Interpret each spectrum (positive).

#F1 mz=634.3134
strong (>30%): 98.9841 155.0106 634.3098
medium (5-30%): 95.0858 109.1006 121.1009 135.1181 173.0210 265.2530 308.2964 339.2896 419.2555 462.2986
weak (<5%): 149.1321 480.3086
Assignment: Small ions: 121.1009 C9H13+, 109.1006 C8H13+, 95.0858 C7H11+. No formula scored well. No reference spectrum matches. RT = 11.5 min

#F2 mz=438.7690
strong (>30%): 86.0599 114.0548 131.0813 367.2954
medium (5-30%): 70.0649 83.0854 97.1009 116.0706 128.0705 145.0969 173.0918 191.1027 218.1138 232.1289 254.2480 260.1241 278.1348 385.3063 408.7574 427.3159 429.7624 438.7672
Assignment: Small ions: 173.0918 C7H13N2O3+, 145.0969 C6H13N2O2+, 131.0813 C5H11N2O2+, 128.0705 C6H10NO2+, 116.0706 C5H10NO2+, 114.0548 C5H8NO2+, 97.1009 C7H13+, 86.0599 C4H8NO+, 83.0854 C6H11+, 70.0649 C4H8N+. No formula scored well. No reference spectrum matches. RT = 11.5 min

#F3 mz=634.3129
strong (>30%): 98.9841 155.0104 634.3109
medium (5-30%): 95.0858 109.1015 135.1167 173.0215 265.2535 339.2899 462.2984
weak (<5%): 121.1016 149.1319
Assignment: Small ions: 135.1167 C10H15+, 109.1015 C8H13+, 95.0858 C7H11+. No formula scored well. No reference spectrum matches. RT = 11.6 min

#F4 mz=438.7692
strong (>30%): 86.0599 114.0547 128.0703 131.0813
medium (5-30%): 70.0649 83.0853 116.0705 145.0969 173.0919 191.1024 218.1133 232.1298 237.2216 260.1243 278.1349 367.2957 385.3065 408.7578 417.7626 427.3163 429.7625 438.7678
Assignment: Small ions: 173.0919 C7H13N2O3+, 145.0969 C6H13N2O2+, 131.0813 C5H11N2O2+, 116.0705 C5H10NO2+, 114.0547 C5H8NO2+, 86.0599 C4H8NO+, 83.0853 C6H11+, 70.0649 C4H8N+. No formula scored well. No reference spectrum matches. RT = 11.6 min

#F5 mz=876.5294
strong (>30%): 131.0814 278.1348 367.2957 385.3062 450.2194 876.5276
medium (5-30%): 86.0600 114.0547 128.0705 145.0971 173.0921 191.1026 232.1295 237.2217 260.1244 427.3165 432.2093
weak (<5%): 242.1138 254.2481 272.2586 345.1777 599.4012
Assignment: Likely formula C40H73N7O14 ([M+H]+, ion C40H74N7O14+). RT = 11.6 min.
Candidates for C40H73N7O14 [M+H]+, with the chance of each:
- CCCCCCCCCCCCCC(O)CC(=O)NC(CCCN(O)C(C)=O)C(=O)NC(CCCN(O)C(C)=O)C(=O)NC(CO)C(=O)NC(CCCN(O)C(C)=O)C(=O)O (in silico): 0.20
- none of these: 0.80
Fragment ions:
- 86.0600 C4H8NO+
- 114.0547 C5H8NO2+
- 128.0705 C6H10NO2+
- 131.0814 C5H11N2O2+
- 145.0971 C6H13N2O2+
- 173.0921 C7H13N2O3+
- 191.1026 C7H15N2O4+
- 237.2217 C16H29O+
- 254.2481 C16H32NO+
- 272.2586 C16H34NO2+
- 367.2957 C21H39N2O3+
- 432.2093 C17H30N5O8+
- 876.5276 C40H74N7O14+ (precursor)

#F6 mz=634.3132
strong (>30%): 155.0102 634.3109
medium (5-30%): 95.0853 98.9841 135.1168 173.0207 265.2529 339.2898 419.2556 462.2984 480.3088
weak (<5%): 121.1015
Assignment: Small ions: 135.1168 C10H15+, 121.1015 C9H13+, 95.0853 C7H11+. No formula scored well. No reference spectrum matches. RT = 11.6 min

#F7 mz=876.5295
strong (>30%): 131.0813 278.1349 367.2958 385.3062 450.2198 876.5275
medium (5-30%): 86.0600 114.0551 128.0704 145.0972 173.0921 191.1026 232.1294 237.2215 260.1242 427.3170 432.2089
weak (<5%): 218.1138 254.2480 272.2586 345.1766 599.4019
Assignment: Likely formula C40H73N7O14 ([M+H]+, ion C40H74N7O14+). RT = 11.6 min.
Candidates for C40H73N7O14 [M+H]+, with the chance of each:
- CCCCCCCCCCCCCC(O)CC(=O)NC(CCCN(O)C(C)=O)C(=O)NC(CCCN(O)C(C)=O)C(=O)NC(CO)C(=O)NC(CCCN(O)C(C)=O)C(=O)O (in silico): 0.20
- none of these: 0.80
Fragment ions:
- 86.0600 C4H8NO+
- 114.0551 C5H8NO2+
- 128.0704 C6H10NO2+
- 131.0813 C5H11N2O2+
- 145.0972 C6H13N2O2+
- 173.0921 C7H13N2O3+
- 191.1026 C7H15N2O4+
- 237.2215 C16H29O+
- 254.2480 C16H32NO+
- 272.2586 C16H34NO2+
- 367.2958 C21H39N2O3+
- 876.5275 C40H74N7O14+ (precursor)

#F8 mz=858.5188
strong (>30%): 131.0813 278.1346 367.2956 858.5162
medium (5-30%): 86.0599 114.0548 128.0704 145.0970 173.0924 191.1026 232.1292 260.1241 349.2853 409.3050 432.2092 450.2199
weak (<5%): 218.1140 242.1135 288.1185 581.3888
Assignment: Likely formula C40H71N7O13 ([M+H]+, ion C40H72N7O13+). RT = 11.6 min.
Candidates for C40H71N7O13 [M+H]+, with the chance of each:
- CCCCCCC=CCCCCCCCC(=O)NC(CCCN(O)C(C)=O)C(=O)NC(CCCN(O)C(C)=O)C(=O)NC(CO)C(=O)NC(CCCN(O)C(C)=O)C(=O)O (in silico): 0.21
- none of these: 0.79
Fragment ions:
- 86.0599 C4H8NO+
- 114.0548 C5H8NO2+
- 128.0704 C6H10NO2+
- 131.0813 C5H11N2O2+
- 145.0970 C6H13N2O2+
- 173.0924 C7H13N2O3+
- 191.1026 C7H15N2O4+
- 349.2853 C21H37N2O2+
- 367.2956 C21H39N2O3+
- 858.5162 C40H72N7O13+ (precursor)

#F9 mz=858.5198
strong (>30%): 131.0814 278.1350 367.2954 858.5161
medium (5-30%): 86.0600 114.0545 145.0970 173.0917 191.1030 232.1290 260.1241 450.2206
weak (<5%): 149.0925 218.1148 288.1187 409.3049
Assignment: Ion formula probably C40H72N7O13+. RT = 11.6 min.
Fragment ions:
- 86.0600 C4H8NO+
- 114.0545 C5H8NO2+
- 131.0814 C5H11N2O2+
- 145.0970 C6H13N2O2+
- 173.0917 C7H13N2O3+
- 218.1148 C9H12N7+
- 232.1290 C9H18N3O4+
- 367.2954 C21H39N2O3+
- 858.5161 C40H72N7O13+ (precursor)

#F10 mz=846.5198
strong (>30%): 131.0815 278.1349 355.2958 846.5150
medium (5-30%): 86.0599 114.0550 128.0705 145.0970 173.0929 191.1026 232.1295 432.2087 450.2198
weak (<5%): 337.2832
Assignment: Likely formula C39H71N7O13 ([M+H]+, ion C39H72N7O13+). RT = 11.6 min.
Candidates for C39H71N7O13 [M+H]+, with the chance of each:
- CCCCCCCCCCCCCCC(=O)NC(CCCN(O)C(C)=O)C(=O)NC(CCCN(O)C(C)=O)C(=O)NC(CO)C(=O)NC(CCCN(O)C(C)=O)C(=O)O (in silico): 0.11
- CC(=O)N(O)CCCC(NC(=O)C(CO)NC(=O)C(CCCN(O)C(C)=O)NC(=O)C(CCCN(O)C(C)=O)NC(=O)CCCCCCCCCCCC(C)C)C(=O)O (in silico): 0.06
- CCC(C)CCCCCCCCCCC(=O)NC(CCCN(O)C(C)=O)C(=O)NC(CCCN(O)C(C)=O)C(=O)NC(CO)C(=O)NC(CCCN(O)C(C)=O)C(=O)O (in silico): 0.03
- none of these: 0.80
Fragment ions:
- 86.0599 C4H8NO+
- 114.0550 C5H8NO2+
- 128.0705 C6H10NO2+
- 131.0815 C5H11N2O2+
- 145.0970 C6H13N2O2+
- 191.1026 C7H15N2O4+
- 355.2958 C20H39N2O3+
- 846.5150 C39H72N7O13+ (precursor)

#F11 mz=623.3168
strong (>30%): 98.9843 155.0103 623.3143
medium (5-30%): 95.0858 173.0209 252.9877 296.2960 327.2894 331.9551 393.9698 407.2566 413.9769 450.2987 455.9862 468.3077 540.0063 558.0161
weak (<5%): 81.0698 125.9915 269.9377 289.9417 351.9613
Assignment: Small ions: 95.0858 C7H11+. Formula candidates: C27H53NaO12P+ (score 0.32, explains 72%). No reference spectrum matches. RT = 11.7 min

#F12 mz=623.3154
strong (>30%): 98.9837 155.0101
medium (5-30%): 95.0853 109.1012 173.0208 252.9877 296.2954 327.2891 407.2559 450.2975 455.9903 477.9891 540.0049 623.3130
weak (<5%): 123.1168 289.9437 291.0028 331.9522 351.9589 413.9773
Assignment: Small ions: 109.1012 C8H13+, 95.0853 C7H11+. No formula scored well. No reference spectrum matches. RT = 11.7 min

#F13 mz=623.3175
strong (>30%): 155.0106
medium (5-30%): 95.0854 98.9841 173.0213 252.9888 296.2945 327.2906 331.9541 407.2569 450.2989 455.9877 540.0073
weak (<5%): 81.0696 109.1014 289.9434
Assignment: Small ions: 95.0854 C7H11+. Formula candidates: C27H53NaO12P+ (score 0.45, explains 82%). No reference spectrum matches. RT = 11.7 min

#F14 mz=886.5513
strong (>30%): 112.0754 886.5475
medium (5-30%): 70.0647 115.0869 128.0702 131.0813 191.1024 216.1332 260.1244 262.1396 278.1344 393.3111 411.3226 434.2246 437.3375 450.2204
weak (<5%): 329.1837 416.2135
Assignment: Small ions: 131.0813 C5H11N2O2+, 115.0869 C5H11N2O+, 70.0647 C4H8N+. No formula scored well. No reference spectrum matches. RT = 11.8 min

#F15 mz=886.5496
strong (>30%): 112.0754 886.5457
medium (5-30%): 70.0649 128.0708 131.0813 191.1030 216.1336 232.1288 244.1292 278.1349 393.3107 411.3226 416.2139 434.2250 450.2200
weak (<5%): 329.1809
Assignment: Small ions: 131.0813 C5H11N2O2+, 128.0708 C6H10NO2+, 70.0649 C4H8N+. No formula scored well. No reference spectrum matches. RT = 11.8 min

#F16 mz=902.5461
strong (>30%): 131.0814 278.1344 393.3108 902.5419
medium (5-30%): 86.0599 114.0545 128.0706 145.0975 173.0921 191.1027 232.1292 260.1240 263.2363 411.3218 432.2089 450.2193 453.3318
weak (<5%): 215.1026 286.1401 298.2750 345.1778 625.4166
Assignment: Likely formula C42H75N7O14 ([M+H]+, ion C42H76N7O14+). RT = 11.9 min.
Candidates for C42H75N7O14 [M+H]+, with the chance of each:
- CCCCCCC=CCCCCCCCC(O)CC(=O)NC(CCCN(O)C(C)=O)C(=O)NC(CCCN(O)C(C)=O)C(=O)NC(CO)C(=O)NC(CCCN(O)C(C)=O)C(=O)O (in silico): 0.11
- none of these: 0.89
Fragment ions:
- 86.0599 C4H8NO+
- 114.0545 C5H8NO2+
- 128.0706 C6H10NO2+
- 131.0814 C5H11N2O2+
- 145.0975 C6H13N2O2+
- 173.0921 C7H13N2O3+
- 191.1027 C7H15N2O4+
- 263.2363 C18H31O+
- 298.2750 C18H36NO2+
- 393.3108 C23H41N2O3+
- 902.5419 C42H76N7O14+ (precursor)

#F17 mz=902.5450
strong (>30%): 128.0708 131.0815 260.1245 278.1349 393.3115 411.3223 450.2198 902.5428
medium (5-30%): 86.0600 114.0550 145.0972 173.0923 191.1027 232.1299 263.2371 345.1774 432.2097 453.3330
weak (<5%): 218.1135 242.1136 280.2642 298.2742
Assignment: Likely formula C42H75N7O14 ([M+H]+, ion C42H76N7O14+). RT = 11.9 min.
Candidates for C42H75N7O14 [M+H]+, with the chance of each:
- CCCCCCC=CCCCCCCCC(O)CC(=O)NC(CCCN(O)C(C)=O)C(=O)NC(CCCN(O)C(C)=O)C(=O)NC(CO)C(=O)NC(CCCN(O)C(C)=O)C(=O)O (in silico): 0.11
- none of these: 0.89
Fragment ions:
- 86.0600 C4H8NO+
- 114.0550 C5H8NO2+
- 128.0708 C6H10NO2+
- 131.0815 C5H11N2O2+
- 145.0972 C6H13N2O2+
- 173.0923 C7H13N2O3+
- 191.1027 C7H15N2O4+
- 218.1135 C8H16N3O4+
- 263.2371 C18H31O+
- 280.2642 C18H34NO+
- 298.2742 C18H36NO2+
- 345.1774 C14H25N4O6+
- 393.3115 C23H41N2O3+
- 902.5428 C42H76N7O14+ (precursor)

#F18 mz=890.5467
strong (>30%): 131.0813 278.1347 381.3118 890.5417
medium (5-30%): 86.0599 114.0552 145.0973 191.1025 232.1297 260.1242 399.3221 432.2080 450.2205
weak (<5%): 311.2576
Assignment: Ion formula probably C41H76N7O14+. RT = 12.0 min.
Fragment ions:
- 86.0599 C4H8NO+
- 114.0552 C5H8NO2+
- 131.0813 C5H11N2O2+
- 145.0973 C6H13N2O2+
- 191.1025 C7H15N2O4+
- 311.2576 C19H35O3+
- 381.3118 C22H41N2O3+
- 890.5417 C41H76N7O14+ (precursor)

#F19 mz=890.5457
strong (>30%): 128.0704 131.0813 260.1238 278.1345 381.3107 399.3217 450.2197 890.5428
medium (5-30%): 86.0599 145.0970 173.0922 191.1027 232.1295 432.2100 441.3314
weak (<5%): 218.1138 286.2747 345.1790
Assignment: Ion formula probably C41H76N7O14+. RT = 12.0 min.
Fragment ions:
- 86.0599 C4H8NO+
- 128.0704 C6H10NO2+
- 131.0813 C5H11N2O2+
- 145.0970 C6H13N2O2+
- 173.0922 C7H13N2O3+
- 191.1027 C7H15N2O4+
- 286.2747 C17H36NO2+
- 381.3107 C22H41N2O3+
- 890.5428 C41H76N7O14+ (precursor)

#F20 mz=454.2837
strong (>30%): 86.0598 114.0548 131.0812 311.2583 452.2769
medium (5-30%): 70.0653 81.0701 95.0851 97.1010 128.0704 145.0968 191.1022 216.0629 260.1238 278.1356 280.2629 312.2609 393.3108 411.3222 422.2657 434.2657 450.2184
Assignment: Ion formula probably C21H43NO7P+. The selected precursor is its M+2 isotope peak. RT = 12.0 min

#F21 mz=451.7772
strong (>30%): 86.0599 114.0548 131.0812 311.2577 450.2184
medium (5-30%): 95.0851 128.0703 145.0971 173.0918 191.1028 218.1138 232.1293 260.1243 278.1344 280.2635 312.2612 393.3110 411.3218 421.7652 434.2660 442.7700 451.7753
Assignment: Mass differences fit CH2O to 421.7652. Small ions: 173.0918 C7H13N2O3+, 145.0971 C6H13N2O2+, 131.0812 C5H11N2O2+, 114.0548 C5H8NO2+, 95.0851 C7H11+, 86.0599 C4H8NO+. No formula scored well. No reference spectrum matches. RT = 12.0 min

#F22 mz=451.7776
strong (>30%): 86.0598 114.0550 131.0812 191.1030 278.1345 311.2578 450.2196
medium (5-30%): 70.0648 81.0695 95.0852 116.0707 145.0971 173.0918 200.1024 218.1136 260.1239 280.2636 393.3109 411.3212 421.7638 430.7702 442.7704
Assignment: Small ions: 173.0918 C7H13N2O3+, 145.0971 C6H13N2O2+, 131.0812 C5H11N2O2+, 116.0707 C5H10NO2+, 114.0550 C5H8NO2+, 95.0852 C7H11+, 86.0598 C4H8NO+, 81.0695 C6H9+, 70.0648 C4H8N+. No formula scored well. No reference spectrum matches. RT = 12.1 min

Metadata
Species: Vibrio
Mass spectrometer: impact II
Sample metadata: extract: Wet; strain: Of-T7-21; medium: agar
Study: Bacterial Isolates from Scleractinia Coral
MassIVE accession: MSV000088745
